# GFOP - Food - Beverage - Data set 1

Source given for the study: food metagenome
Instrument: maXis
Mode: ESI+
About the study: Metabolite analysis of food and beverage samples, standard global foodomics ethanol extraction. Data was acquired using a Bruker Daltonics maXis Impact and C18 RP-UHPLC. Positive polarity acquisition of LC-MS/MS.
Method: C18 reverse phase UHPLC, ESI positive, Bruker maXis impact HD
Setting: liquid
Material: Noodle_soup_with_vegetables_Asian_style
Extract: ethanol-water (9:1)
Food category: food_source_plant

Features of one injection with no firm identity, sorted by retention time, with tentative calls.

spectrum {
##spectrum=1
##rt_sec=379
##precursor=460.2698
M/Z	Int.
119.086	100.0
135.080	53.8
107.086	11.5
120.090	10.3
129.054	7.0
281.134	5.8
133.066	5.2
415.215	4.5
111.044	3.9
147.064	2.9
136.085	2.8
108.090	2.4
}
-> By mass alone: 119.086 C9H11+, 107.086 C8H11+. Formula: undetermined. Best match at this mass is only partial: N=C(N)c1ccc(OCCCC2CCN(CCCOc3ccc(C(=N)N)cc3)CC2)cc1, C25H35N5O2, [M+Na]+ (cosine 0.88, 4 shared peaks).

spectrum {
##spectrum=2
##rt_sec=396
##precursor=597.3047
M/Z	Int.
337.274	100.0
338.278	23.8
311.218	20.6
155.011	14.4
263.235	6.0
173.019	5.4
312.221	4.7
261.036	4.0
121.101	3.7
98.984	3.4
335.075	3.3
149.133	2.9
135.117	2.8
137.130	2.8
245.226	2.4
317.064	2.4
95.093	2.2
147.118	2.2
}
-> Tentatively the lipid LPI 18:2 (C27H49O12P, [M+H]+). Estimated probability 0.65.
Peak formulas, by exact mass: m/z 155.011 C3H8O5P+; m/z 337.274 C21H37O3+

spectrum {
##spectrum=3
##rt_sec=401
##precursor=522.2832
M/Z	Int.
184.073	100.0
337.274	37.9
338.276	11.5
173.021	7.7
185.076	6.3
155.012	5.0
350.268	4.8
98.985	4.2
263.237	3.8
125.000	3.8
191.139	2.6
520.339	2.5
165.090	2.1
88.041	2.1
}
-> Tentatively the lipid LPS 18:2 (C24H44NO9P, [M+H]+). Estimated probability 0.66.
Peak formulas, by exact mass: m/z 98.985 H4O4P+; m/z 155.012 C3H8O5P+; m/z 173.021 C3H10O6P+; m/z 184.073 C5H15NO4P+; m/z 337.274 C21H37O3+

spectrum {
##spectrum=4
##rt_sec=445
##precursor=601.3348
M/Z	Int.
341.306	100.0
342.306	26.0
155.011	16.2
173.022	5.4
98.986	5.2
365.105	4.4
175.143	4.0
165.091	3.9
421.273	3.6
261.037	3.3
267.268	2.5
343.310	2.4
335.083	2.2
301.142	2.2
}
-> Likely the lipid LPI 18:0 (C27H53O12P, [M+H]+). Estimated probability 0.77.
Peak formulas, by exact mass: m/z 155.011 C3H8O5P+; m/z 173.022 C3H10O6P+; m/z 341.306 C21H41O3+

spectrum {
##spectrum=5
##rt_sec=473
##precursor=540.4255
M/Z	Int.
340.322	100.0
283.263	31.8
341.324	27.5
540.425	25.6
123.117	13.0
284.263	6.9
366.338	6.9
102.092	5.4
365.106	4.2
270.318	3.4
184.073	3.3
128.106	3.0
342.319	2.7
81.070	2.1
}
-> Likely formula C31H57NO6 ([M+H]+, ion C31H58NO6+). Class: Fatty Acyls. Estimated probability 0.81.
Peak formulas, by exact mass: m/z 102.092 C5H12NO+; m/z 123.117 C9H15+; m/z 283.263 C18H35O2+; m/z 340.322 C21H42NO2+; m/z 366.338 C23H44NO2+; m/z 540.425 C31H58NO6+ (precursor)
Structure candidates for C31H57NO6 [M+H]+, most likely first: CCCCCCCCCCCCCCCC(=O)OCCN1C(C)(C)CC(OC(=O)CCC(=O)O)CC1(C)C (in silico), p=0.23; something else, p=0.77

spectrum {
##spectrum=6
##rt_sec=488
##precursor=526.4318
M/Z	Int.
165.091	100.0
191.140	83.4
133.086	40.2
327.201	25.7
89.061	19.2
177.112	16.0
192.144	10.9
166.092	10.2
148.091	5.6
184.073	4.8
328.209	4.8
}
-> Likely formula C27H56O8 ([M+NH4]+, ion C27H60NO8+). Class: Organooxygen compounds. This scan alone may not settle the call. Estimated probability 0.73.
Peak formulas, by exact mass: m/z 165.091 C10H13O2+
Structure candidates for C27H56O8 [M+NH4]+, most likely first: CCCCCCCCCCCCCOCCOCCOCCOCCOCCOCCOCCO, p=0.13; CC(C)CCCCCCCCCCOCCOCCOCCOCCOCCOCCOCCO, p=0.11; something else, p=0.76

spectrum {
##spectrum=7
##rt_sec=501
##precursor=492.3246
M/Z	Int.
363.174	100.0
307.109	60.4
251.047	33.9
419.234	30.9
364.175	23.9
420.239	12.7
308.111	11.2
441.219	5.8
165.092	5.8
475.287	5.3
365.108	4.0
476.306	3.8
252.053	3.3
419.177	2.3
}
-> [M+NH4]+ of C28H43O4P; best candidate, uncertain: bis(2,4-ditert-butylphenyl) hydrogen phosphate, CC(C)(C)c1ccc(OP(=O)(O)Oc2ccc(C(C)(C)C)cc2C(C)(C)C)c(C(C)(C)C)c1. Class: Organic phosphoric acids and derivatives. Estimated probability 0.63.
Peak formulas, by exact mass: m/z 251.047 C12H12O4P+; m/z 307.109 C16H20O4P+; m/z 363.174 C20H28O4P+; m/z 419.234 C24H36O4P+
Structure candidates for C28H43O4P [M+NH4]+, most likely first: bis(2,4-ditert-butylphenyl) hydrogen phosphate, CC(C)(C)c1ccc(OP(=O)(O)Oc2ccc(C(C)(C)C)cc2C(C)(C)C)c(C(C)(C)C)c1, p=0.63; bis(2,6-ditert-butylphenyl) hydrogen phosphate, CC(C)(C)c1cccc(C(C)(C)C)c1OP(=O)(O)Oc1c(C(C)(C)C)cccc1C(C)(C)C, p=0.04; bis(3,5-ditert-butylphenyl) hydrogen phosphate, CC(C)(C)c1cc(OP(=O)(O)Oc2cc(C(C)(C)C)cc(C(C)(C)C)c2)cc(C(C)(C)C)c1, p=0.03; something else, p=0.30

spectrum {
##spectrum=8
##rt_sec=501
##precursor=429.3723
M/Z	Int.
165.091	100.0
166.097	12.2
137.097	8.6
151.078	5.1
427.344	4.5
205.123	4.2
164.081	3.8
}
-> Likely formula C29H48O2 ([M+H]+, ion C29H49O2+). Class: Prenol lipids. Estimated probability 0.84.
Peak formulas, by exact mass: m/z 137.097 C9H13O+; m/z 165.091 C10H13O2+; m/z 205.123 C13H17O2+
Structure candidates for C29H48O2 [M+H]+, most likely first: Cc1c(C)c2c(c(C)c1O)CCC(C)(C=CCC(C)CCCC(C)CCCC(C)C)O2, p=0.19; Cc1c(C)c2c(c(C)c1O)CCC(C)(CCCC(C)CCCC(C)CCC1CC1C)O2, p=0.05; C=C(C)C(CCC(C)CCCC(C)C)CCC1(C)CCc2c(C)c(O)c(C)c(C)c2O1, p=0.04; CCCCCCCCCCCCCC=CCC1(C)CCc2c(C)c(O)c(C)c(C)c2O1, p=0.03; something else, p=0.69

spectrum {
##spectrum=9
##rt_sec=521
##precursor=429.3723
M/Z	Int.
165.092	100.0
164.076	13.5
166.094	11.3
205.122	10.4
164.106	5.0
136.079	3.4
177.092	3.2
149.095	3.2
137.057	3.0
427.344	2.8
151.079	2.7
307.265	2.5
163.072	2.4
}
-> Best ion formula, uncertain: C29H49O2+. The call may need more than this one scan. Estimated probability 0.70.
Peak formulas, by exact mass: m/z 165.092 C10H13O2+; m/z 205.122 C13H17O2+
Structure candidates for C29H48O2 [M+H]+, most likely first: Cc1c(C)c2c(c(C)c1O)C=CC(C)(CCCC(C)CCCC(C)CCCC(C)C)O2, p=0.22; something else, p=0.78

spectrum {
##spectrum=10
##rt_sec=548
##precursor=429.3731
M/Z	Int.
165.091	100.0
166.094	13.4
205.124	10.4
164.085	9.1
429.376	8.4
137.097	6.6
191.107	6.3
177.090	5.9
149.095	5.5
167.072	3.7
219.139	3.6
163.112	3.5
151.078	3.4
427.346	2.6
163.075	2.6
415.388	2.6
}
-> Likely formula C29H48O2 ([M+H]+, ion C29H49O2+). Class: Prenol lipids. This scan alone may not settle the call. Estimated probability 0.79.
Peak formulas, by exact mass: m/z 137.097 C9H13O+; m/z 165.091 C10H13O2+; m/z 191.107 C12H15O2+; m/z 429.376 C29H49O2+ (precursor)
Structure candidates for C29H48O2 [M+H]+, most likely first: Cc1c(C)c2c(c(C)c1O)CCC(C)(C=CCC(C)CCCC(C)CCCC(C)C)O2, p=0.17; Cc1c(C)c2c(c(C)c1O)CCC(C)(CCCC(C)CCCC(C)CCC1CC1C)O2, p=0.05; C=C(C)C(CCC(C)CCCC(C)C)CCC1(C)CCc2c(C)c(O)c(C)c(C)c2O1, p=0.04; CCCCCCCCCCCCCC=CCC1(C)CCc2c(C)c(O)c(C)c(C)c2O1, p=0.03; something else, p=0.71

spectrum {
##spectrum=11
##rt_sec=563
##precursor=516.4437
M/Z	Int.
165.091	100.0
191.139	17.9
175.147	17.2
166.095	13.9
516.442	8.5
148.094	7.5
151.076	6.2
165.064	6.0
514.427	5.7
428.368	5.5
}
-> By mass alone: 151.076 C9H11O2+. Candidate ion formulas, none certain: C33H58NO3+ 0.27. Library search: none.

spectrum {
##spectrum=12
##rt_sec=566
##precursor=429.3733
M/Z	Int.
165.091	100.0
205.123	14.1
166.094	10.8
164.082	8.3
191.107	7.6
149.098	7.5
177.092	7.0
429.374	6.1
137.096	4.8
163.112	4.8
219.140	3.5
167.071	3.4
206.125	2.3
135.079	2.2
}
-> Likely formula C29H48O2 ([M+H]+, ion C29H49O2+). Class: Prenol lipids. Estimated probability 0.80.
Peak formulas, by exact mass: m/z 137.096 C9H13O+; m/z 163.112 C11H15O+; m/z 165.091 C10H13O2+; m/z 177.092 C11H13O2+; m/z 191.107 C12H15O2+; m/z 205.123 C13H17O2+; m/z 429.374 C29H49O2+ (precursor)
Structure candidates for C29H48O2 [M+H]+, most likely first: Cc1c(C)c2c(c(C)c1O)CCC(C)(C=CCC(C)CCCC(C)CCCC(C)C)O2, p=0.19; Cc1c(C)c2c(c(C)c1O)CCC(C)(CCCC(C)CCCC(C)CCC1CC1C)O2, p=0.05; C=C(C)C(CCC(C)CCCC(C)C)CCC1(C)CCc2c(C)c(O)c(C)c(C)c2O1, p=0.04; CCCCCCCCCCCCCC=CCC1(C)CCc2c(C)c(O)c(C)c(C)c2O1, p=0.03; something else, p=0.69

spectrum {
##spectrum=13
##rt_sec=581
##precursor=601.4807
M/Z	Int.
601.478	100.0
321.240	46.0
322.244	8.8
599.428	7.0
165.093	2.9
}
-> Best ion formula, uncertain: C36H66NaO5+. Estimated probability 0.72.
Peak formulas, by exact mass: m/z 321.240 C18H34NaO3+; m/z 601.478 C36H66NaO5+ (precursor)

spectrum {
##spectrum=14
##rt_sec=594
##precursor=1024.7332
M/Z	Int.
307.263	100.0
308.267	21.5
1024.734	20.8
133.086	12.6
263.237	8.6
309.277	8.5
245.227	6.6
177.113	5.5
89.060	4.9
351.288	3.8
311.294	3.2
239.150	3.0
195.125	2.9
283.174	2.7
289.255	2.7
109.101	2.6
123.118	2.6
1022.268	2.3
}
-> Best ion formula, uncertain: C59H104NNaO9P+. This ion alone may not settle the call. Estimated probability 0.59.
Peak formulas, by exact mass: m/z 245.227 C18H29+; m/z 263.237 C18H31O+; m/z 309.277 C18H38NaO2+; m/z 1024.734 C59H104NNaO9P+ (precursor)

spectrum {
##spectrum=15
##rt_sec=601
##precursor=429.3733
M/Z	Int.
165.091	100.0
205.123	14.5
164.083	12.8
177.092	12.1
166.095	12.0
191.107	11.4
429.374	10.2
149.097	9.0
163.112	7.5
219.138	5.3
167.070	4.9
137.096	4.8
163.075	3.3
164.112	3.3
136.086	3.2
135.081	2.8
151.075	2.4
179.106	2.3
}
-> Likely formula C29H48O2 ([M+H]+, ion C29H49O2+). Class: Prenol lipids. Estimated probability 0.74.
Peak formulas, by exact mass: m/z 137.096 C9H13O+; m/z 149.097 C10H13O+; m/z 163.112 C11H15O+; m/z 164.083 C10H12O2+•; m/z 165.091 C10H13O2+; m/z 177.092 C11H13O2+; m/z 191.107 C12H15O2+; m/z 205.123 C13H17O2+; m/z 219.138 C14H19O2+; m/z 429.374 C29H49O2+ (precursor)
Structure candidates for C29H48O2 [M+H]+, most likely first: C=C(C)CCCC(C)CCCC(C)CCCC1(C)CCc2c(C)c(O)c(C)c(C)c2O1, p=0.30; C=C(C)C(CCC(C)CCCC(C)C)CCC1(C)CCc2c(C)c(O)c(C)c(C)c2O1, p=0.03; something else, p=0.67

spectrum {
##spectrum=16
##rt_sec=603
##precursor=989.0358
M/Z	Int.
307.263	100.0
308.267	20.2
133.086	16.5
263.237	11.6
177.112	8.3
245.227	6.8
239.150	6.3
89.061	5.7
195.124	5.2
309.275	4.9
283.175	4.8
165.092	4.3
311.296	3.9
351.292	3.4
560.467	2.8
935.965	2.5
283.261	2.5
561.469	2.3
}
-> By mass alone: 133.086 C6H13O3+, 89.061 C4H9O2+. Formula: undetermined. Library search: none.

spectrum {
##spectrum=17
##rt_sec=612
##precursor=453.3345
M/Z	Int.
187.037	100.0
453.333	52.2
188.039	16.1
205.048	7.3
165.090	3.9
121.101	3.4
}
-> Best ion formula, uncertain: C28H46NaO3+. Estimated probability 0.58.
Peak formulas, by exact mass: m/z 187.037 C9H8NaO3+; m/z 453.333 C28H46NaO3+ (precursor)
Structure candidates for C28H46O3 [M+Na]+, most likely first: Cc1c(O)cc2c(c1C=O)OC(C)(CCCC(C)CCCC(C)CCCC(C)C)CC2, p=0.11; Cc1cc(O)c(C=O)c2c1OC(C)(CCCC(C)CCCC(C)CCCC(C)C)CC2, p=0.10; CC(=O)c1c(O)ccc2c1OC(C)(CCCC(C)CCCC(C)CCCC(C)C)CC2, p=0.06; CC(=O)c1cc2c(cc1O)OC(C)(CCCC(C)CCCC(C)CCCC(C)C)CC2, p=0.04; something else, p=0.69

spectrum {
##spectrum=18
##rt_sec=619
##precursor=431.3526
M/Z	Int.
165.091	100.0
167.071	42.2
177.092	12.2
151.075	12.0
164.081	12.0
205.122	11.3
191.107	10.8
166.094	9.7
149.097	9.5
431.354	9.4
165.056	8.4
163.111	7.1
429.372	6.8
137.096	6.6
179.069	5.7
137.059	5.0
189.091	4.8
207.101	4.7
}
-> Best ion formula, uncertain: C28H47O3+. This scan alone may not settle the call. Estimated probability 0.67.
Peak formulas, by exact mass: m/z 137.059 C8H9O2+; m/z 137.096 C9H13O+; m/z 149.097 C10H13O+; m/z 151.075 C9H11O2+; m/z 163.111 C11H15O+; m/z 165.056 C9H9O3+; m/z 165.091 C10H13O2+; m/z 167.071 C9H11O3+; m/z 177.092 C11H13O2+; m/z 189.091 C12H13O2+; m/z 191.107 C12H15O2+; m/z 205.122 C13H17O2+; m/z 431.354 C28H47O3+ (precursor)
Structure candidates for C28H46O3 [M+H]+, most likely first: CC1=C(C)C2=C(CCC(C)(CCCC(C)CCCC(C)CCCC(C)C)O2)C(=O)C1=O, p=0.07; CC(=CCC1=C(O)C(C)=C(C)C(=O)C1=O)CCCC(C)CCCC(C)CCCC(C)C, p=0.04; Cc1c(O)cc2c(c1C)OC(C)(CCCC(C)CCCC(C)CCCC(C)C)CC2=O, p=0.03; something else, p=0.86

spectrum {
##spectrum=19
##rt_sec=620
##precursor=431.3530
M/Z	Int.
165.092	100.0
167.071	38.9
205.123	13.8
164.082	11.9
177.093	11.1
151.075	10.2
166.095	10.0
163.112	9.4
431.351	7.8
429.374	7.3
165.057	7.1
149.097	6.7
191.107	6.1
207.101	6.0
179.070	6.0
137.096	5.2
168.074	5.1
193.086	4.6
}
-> Best ion formula, uncertain: C28H47O3+. This scan alone may not settle the call. Estimated probability 0.68.
Peak formulas, by exact mass: m/z 137.096 C9H13O+; m/z 149.097 C10H13O+; m/z 151.075 C9H11O2+; m/z 163.112 C11H15O+; m/z 165.092 C10H13O2+; m/z 167.071 C9H11O3+; m/z 179.070 C10H11O3+; m/z 191.107 C12H15O2+; m/z 193.086 C11H13O3+; m/z 205.123 C13H17O2+; m/z 207.101 C12H15O3+; m/z 431.351 C28H47O3+ (precursor)
Structure candidates for C28H46O3 [M+H]+, most likely first: CC1=C(C)C2=C(CCC(C)(CCCC(C)CCCC(C)CCCC(C)C)O2)C(=O)C1=O, p=0.07; CC(=CCC1=C(O)C(C)=C(C)C(=O)C1=O)CCCC(C)CCCC(C)CCCC(C)C, p=0.04; Cc1c(O)cc2c(c1C)OC(C)(CCCC(C)CCCC(C)CCCC(C)C)CC2=O, p=0.03; something else, p=0.86

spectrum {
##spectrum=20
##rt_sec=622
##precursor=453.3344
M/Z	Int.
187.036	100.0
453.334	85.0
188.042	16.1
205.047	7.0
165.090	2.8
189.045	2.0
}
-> Best ion formula, uncertain: C28H46NaO3+. Estimated probability 0.58.
Peak formulas, by exact mass: m/z 187.036 C9H8NaO3+; m/z 453.334 C28H46NaO3+ (precursor)
Structure candidates for C28H46O3 [M+Na]+, most likely first: Cc1c(O)cc2c(c1C=O)OC(C)(CCCC(C)CCCC(C)CCCC(C)C)CC2, p=0.11; Cc1cc(O)c(C=O)c2c1OC(C)(CCCC(C)CCCC(C)CCCC(C)C)CC2, p=0.10; CC(=O)c1c(O)ccc2c1OC(C)(CCCC(C)CCCC(C)CCCC(C)C)CC2, p=0.06; CC(=O)c1cc2c(cc1O)OC(C)(CCCC(C)CCCC(C)CCCC(C)C)CC2, p=0.04; something else, p=0.69

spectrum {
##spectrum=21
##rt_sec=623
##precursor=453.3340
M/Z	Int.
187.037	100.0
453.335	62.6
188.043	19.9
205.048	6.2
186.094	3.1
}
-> Best ion formula, uncertain: C28H46NaO3+. Estimated probability 0.58.
Peak formulas, by exact mass: m/z 187.037 C9H8NaO3+; m/z 453.335 C28H46NaO3+ (precursor)
Structure candidates for C28H46O3 [M+Na]+, most likely first: Cc1c(O)cc2c(c1C=O)OC(C)(CCCC(C)CCCC(C)CCCC(C)C)CC2, p=0.11; Cc1cc(O)c(C=O)c2c1OC(C)(CCCC(C)CCCC(C)CCCC(C)C)CC2, p=0.10; CC(=O)c1c(O)ccc2c1OC(C)(CCCC(C)CCCC(C)CCCC(C)C)CC2, p=0.06; CC(=O)c1cc2c(cc1O)OC(C)(CCCC(C)CCCC(C)CCCC(C)C)CC2, p=0.04; something else, p=0.69

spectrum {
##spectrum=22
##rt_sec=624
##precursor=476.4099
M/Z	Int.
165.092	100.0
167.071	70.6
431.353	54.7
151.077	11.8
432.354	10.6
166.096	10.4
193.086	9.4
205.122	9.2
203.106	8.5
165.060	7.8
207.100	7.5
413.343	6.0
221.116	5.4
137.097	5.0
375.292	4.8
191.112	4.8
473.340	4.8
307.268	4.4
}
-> Losses from the precursor: C2H7N to 431.353. Candidate ion formulas, none certain: C30H54NO3+ 0.86. The first would be C30H53NO3 as [M+H]+. Under C30H54NO3+: fragments: 431.353 C28H47O3+, 413.343 C28H45O2+, 375.292 C24H39O3+, 205.122 C13H17O2+, 193.086 C11H13O3+, 167.071 C9H11O3+, 165.092 C10H13O2+, 151.077 C9H11O2+, 137.097 C9H13O+. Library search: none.

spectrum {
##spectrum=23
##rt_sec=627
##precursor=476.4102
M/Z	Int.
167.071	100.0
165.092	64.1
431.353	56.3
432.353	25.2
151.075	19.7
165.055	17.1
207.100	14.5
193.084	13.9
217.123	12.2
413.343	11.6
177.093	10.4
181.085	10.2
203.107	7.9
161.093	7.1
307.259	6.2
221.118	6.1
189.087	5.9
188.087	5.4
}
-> Losses from the precursor: C2H7N to 431.353. Candidate ion formulas, none certain: C30H54NO3+ 0.81. The first would be C30H53NO3 as [M+H]+. Under C30H54NO3+: assigned ions: 431.353 C28H47O3+, 413.343 C28H45O2+, 221.118 C13H17O3+, 217.123 C14H17O2+, 203.107 C13H15O2+, 167.071 C9H11O3+, 165.092 C10H13O2+, 165.055 C9H9O3+, 151.075 C9H11O2+. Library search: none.

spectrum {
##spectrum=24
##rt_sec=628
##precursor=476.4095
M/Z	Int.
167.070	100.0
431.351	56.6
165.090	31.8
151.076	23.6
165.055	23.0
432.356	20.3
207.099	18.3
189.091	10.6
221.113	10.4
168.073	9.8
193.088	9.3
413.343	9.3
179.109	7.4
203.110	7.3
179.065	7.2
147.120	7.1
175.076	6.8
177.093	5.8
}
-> Losses from the precursor: C2H7N to 431.351. By mass alone: 151.076 C9H11O2+. Formula: undetermined. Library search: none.

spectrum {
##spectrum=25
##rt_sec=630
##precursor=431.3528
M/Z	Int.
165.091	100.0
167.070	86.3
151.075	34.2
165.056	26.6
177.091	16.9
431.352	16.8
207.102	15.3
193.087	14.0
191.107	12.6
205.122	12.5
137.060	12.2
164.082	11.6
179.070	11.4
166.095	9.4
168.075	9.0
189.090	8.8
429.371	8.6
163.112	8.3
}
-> Best ion formula, uncertain: C28H47O3+. This scan alone may not settle the call. Estimated probability 0.70.
Peak formulas, by exact mass: m/z 137.060 C8H9O2+; m/z 151.075 C9H11O2+; m/z 163.112 C11H15O+; m/z 165.056 C9H9O3+; m/z 165.091 C10H13O2+; m/z 167.070 C9H11O3+; m/z 177.091 C11H13O2+; m/z 179.070 C10H11O3+; m/z 191.107 C12H15O2+; m/z 193.087 C11H13O3+; m/z 205.122 C13H17O2+; m/z 207.102 C12H15O3+; m/z 431.352 C28H47O3+ (precursor)
